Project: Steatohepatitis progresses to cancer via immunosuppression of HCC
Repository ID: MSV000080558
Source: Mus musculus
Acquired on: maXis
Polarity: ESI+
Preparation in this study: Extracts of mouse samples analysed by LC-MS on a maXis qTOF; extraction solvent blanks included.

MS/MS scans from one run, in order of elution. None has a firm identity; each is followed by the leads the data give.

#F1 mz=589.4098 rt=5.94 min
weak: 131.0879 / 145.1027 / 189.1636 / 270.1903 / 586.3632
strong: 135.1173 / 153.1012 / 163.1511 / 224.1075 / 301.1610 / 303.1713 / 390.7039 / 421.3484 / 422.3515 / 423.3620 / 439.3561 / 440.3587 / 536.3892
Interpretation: Tentative composition C35H57O7+. A better scan would help confirm this.

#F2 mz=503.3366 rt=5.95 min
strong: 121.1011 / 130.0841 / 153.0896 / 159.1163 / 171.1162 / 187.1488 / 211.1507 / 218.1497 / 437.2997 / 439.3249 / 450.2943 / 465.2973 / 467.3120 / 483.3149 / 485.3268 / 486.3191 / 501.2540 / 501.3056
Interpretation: Ion formula C30H47O6+; adduct and structure open.

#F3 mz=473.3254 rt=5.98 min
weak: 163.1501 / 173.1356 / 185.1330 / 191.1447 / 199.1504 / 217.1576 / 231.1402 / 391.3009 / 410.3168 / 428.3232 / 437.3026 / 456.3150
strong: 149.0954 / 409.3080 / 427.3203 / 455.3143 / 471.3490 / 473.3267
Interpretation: Ion formula C29H45O5+; adduct and structure open. A better scan would help confirm this.

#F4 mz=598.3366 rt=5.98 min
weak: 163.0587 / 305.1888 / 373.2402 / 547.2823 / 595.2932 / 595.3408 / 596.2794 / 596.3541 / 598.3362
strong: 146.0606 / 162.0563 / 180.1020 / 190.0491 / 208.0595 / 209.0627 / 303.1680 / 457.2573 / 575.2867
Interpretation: Tentative composition C34H48NO8+. Confidence 0.57.
Annotated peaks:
  146.0606 = C9H8NO+
  180.1020 = C10H14NO2+
  190.0491 = C10H8NO3+
  208.0595 = C10H10NO4+
  305.1888 = C22H25O+
  457.2573 = C27H37O6+
  598.3362 = precursor

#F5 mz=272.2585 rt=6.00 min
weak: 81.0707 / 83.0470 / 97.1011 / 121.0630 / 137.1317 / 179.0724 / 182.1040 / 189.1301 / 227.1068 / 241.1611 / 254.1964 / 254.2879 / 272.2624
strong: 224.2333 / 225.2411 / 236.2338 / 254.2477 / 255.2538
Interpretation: C16H34NO2+; most likely C16H33NO2 as [M+H]+. No structure assigned. Confidence 0.72.
Annotated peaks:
  81.0707 = C6H9+
  97.1011 = C7H13+
  137.1317 = C10H17+
  254.2477 = C16H32NO+ (loss of H2O)

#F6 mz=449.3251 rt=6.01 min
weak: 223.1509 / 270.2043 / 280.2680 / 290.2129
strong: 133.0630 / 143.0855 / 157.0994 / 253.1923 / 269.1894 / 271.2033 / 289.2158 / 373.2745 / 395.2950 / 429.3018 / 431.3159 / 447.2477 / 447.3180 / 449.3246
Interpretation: Tentative composition C27H45O5+.

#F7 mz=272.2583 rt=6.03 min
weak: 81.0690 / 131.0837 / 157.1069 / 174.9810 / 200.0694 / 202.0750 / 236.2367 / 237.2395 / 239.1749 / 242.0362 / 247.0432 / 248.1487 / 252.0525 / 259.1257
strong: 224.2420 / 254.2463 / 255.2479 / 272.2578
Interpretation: C16H34NO2+; most likely C16H33NO2 as [M+H]+. No structure assigned. Confidence 0.79.
Annotated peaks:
  81.0690 = C6H9+
  236.2367 = C16H30N+ (loss of 2 H2O)
  254.2463 = C16H32NO+ (loss of H2O)
  272.2578 = precursor

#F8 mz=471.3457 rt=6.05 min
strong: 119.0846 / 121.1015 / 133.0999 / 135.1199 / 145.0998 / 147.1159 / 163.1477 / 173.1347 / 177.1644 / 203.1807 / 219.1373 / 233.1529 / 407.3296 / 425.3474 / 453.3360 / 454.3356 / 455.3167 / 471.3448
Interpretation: C30H47O4+; most likely C30H46O4 as [M+H]+. No structure assigned. A better scan would help confirm this. Confidence 0.79.
Annotated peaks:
  119.0846 = C9H11+
  121.1015 = C9H13+
  133.0999 = C10H13+
  147.1159 = C11H15+
  163.1477 = C12H19+
  177.1644 = C13H21+
  219.1373 = C14H19O2+
  233.1529 = C15H21O2+
  407.3296 = C29H43O+ (loss of CH2O2 + H2O)
  453.3360 = C30H45O3+ (loss of H2O)
  471.3448 = precursor
Candidates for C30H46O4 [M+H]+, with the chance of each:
  enoxolone, CC1(C(=O)O)CCC2(C)CCC3(C)C(=CC(=O)C4C5(C)CCC(O)C(C)(C)C5CCC43C)C2C1 0.40
  C=C(C)C1CCC2(C(=O)O)CCC3(C)C(CCC4C5(C)CCC(=O)C(C)(C)C5C(O)CC43C)C12 0.05
  CC1CCC2(C(=O)O)CCC3(C=O)C(=CCC4C5(C)CCC(O)C(C)(C)C5CCC43C)C2C1C 0.04
  Lantanolic acid, CC1(C)CCC2(C(=O)O)CCC3(C)C(=CCC4C56CCC(O)(OC5)C(C)(C)C6CCC43C)C2C1 0.04
  Zizyberanalic acid, C=C(C)C1CCC2(C(=O)O)CCC3(C)C(CCC4C5(C)C(C=O)C(O)C(C)(C)C5CCC43C)C12 0.03
  other 0.44

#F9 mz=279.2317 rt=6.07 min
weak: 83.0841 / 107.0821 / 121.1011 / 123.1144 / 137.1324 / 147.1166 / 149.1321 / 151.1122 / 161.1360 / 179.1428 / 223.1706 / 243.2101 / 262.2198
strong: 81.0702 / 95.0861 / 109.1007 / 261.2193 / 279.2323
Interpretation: Ion formula C18H31O2+; adduct and structure open. Confidence 1.00.
Annotated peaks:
  81.0702 = C6H9+
  95.0861 = C7H11+
  109.1007 = C8H13+
  121.1011 = C9H13+
  137.1324 = C10H17+
  147.1166 = C11H15+
  149.1321 = C11H17+
  151.1122 = C10H15O+
  179.1428 = C12H19O+
  243.2101 = C18H27+ (loss of 2 H2O)
  279.2323 = precursor

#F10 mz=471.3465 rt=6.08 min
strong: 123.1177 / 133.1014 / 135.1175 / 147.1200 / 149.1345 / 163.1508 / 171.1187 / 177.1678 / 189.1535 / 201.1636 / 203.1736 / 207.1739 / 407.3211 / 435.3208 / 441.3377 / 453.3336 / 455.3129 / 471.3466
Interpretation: Ion formula C30H47O4+; adduct and structure open.

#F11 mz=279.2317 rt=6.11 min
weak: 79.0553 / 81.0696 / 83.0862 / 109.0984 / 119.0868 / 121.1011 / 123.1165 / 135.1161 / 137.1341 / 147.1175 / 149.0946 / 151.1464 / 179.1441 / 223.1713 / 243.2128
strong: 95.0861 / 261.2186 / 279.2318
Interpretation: Ion formula C18H31O2+; adduct and structure open.

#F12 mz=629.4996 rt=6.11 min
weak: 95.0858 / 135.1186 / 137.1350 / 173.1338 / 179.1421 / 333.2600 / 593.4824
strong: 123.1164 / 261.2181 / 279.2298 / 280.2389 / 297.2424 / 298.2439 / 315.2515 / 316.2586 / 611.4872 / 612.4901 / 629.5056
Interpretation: Tentative composition C36H69O8+. This spectrum alone may not be enough to confirm it. Confidence 0.68.
Annotated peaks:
  95.0858 = C7H11+
  123.1164 = C9H15+
  179.1421 = C12H19O+
  297.2424 = C18H33O3+
  315.2515 = C18H35O4+
  611.4872 = C36H67O7+ (loss of H2O)

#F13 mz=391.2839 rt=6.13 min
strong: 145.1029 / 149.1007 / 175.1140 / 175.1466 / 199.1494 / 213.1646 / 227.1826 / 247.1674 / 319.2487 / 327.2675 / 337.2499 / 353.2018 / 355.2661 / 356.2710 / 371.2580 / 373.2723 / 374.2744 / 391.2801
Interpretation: Ion formula C24H39O4+; adduct and structure open. A better scan would help confirm this.

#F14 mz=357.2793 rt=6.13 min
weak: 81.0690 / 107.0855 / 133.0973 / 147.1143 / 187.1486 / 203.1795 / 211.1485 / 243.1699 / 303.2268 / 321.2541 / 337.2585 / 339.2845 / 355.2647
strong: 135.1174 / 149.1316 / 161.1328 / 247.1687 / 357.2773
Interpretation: Ion formula C24H37O2+; adduct and structure open.

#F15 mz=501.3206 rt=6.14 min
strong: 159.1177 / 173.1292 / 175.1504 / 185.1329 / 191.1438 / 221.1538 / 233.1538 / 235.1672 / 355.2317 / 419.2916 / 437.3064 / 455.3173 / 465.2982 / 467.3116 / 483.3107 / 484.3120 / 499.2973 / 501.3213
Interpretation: Ion formula C30H45O6+; adduct and structure open. A better scan would help confirm this.
